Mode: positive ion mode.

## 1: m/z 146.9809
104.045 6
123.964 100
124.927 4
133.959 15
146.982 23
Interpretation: Reads as inorganic or metal-containing ion. Retention time: 557 s.

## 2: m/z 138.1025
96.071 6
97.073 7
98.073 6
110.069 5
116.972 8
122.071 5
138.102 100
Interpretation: Tentative composition C7H12N3+. The call may need more than this one scan. Retention time: 536 s.

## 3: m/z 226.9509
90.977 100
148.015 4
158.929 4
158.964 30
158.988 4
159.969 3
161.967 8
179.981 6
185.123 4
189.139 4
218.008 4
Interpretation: Likely salt cluster ion: C3H3O6Na4+. This scan alone may not settle the call. Retention time: 556 s.

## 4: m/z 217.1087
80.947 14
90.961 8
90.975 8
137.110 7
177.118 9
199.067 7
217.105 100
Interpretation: Reads as inorganic or metal-containing ion. This scan alone may not settle the call. Retention time: 540 s.

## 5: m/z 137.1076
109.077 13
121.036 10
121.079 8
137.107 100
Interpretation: C8H13N2+; most likely C8H12N2 as [M+H]+. No structure assigned. Retention time: 549 s.

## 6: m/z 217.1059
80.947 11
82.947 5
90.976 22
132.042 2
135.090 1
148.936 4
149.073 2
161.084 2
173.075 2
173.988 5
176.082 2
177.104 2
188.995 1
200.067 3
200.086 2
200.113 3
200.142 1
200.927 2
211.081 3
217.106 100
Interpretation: Reads as inorganic or metal-containing ion. This scan alone may not settle the call. Retention time: 562 s.

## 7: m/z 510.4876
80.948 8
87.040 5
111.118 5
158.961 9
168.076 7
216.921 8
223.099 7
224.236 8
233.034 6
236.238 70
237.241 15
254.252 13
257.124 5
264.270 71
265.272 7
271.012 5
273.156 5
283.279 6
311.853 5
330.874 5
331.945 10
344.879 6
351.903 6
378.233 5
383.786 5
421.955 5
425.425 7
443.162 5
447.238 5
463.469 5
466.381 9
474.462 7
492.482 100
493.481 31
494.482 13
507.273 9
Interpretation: C32H64NO3+; most likely C32H63NO3 as [M+H]+. No structure assigned. This scan alone may not settle the call. Retention time: 553 s.
Fragment ions: 492.482 C32H62NO2+ (H2O lost) | 264.270 C18H34N+ | 236.238 C16H30N+ | 224.236 C15H30N+ | 111.118 C8H15+

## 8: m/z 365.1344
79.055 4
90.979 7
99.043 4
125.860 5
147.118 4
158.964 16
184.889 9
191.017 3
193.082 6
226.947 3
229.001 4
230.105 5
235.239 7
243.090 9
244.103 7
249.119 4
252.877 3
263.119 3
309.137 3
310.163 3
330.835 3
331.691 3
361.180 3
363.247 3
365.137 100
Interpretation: Small ions: 147.118 C11H15+, 79.055 C6H7+. Formula: undetermined. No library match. Retention time: 539 s.

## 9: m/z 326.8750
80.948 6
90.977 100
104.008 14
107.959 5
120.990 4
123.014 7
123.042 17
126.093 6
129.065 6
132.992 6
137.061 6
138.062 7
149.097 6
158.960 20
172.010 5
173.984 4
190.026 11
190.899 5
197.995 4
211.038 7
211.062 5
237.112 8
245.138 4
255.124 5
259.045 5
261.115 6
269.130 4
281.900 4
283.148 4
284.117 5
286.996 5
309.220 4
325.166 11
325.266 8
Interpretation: Likely salt cluster ion: C2H6O6Cl2Na4K+. This scan alone may not settle the call. Retention time: 551 s.

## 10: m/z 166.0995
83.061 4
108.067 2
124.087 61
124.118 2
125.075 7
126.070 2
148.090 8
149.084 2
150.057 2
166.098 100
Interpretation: Precursor loses H2O to 148.090. Small ions: 83.061 C4H7N2+. Formula: undetermined. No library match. Retention time: 529 s.

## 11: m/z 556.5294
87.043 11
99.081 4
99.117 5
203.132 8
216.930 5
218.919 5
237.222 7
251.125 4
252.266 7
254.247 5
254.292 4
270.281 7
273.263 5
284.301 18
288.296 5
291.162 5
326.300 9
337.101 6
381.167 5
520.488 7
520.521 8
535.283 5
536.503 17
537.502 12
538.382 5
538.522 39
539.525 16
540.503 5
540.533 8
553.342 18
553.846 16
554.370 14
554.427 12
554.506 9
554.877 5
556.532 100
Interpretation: Tentative composition C34H70NO4+. Retention time: 555 s.

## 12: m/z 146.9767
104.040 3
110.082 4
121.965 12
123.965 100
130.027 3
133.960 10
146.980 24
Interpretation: Reads as inorganic or metal-containing ion. Retention time: 559 s.

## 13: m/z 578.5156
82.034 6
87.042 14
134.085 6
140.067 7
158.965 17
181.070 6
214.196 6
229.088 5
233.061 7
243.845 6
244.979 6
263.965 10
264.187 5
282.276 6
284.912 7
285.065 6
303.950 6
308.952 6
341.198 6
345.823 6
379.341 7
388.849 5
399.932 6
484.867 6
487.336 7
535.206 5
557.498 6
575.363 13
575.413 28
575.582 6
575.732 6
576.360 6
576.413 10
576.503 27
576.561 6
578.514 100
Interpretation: Tentative composition C34H69NNaO4+. Another ion of the same compound would help confirm this. Retention time: 555 s.

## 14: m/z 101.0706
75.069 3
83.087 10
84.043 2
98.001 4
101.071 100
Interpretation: Tentative composition C4H9N2O+. This scan alone may not settle the call. Retention time: 542 s.

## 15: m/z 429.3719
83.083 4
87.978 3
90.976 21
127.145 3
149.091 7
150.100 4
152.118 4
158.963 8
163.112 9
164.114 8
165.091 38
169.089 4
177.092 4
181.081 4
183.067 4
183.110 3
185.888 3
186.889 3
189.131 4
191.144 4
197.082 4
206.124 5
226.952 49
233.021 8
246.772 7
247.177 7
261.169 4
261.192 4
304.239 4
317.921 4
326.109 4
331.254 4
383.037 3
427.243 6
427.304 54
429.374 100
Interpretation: The ion is C29H49O2+. This scan alone may not settle the call. Retention time: 545 s.

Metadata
Organism: Homo sapiens
MS platform: impact
Run details: method: C18 reverse phase, ESI positive, Maxis Impact HD; clinical group: healthy; material: feces; time: day 12; extract: ethanol-water (9:1)
Title: Malawi Legume Study
Keywords: Stool, metabolomics
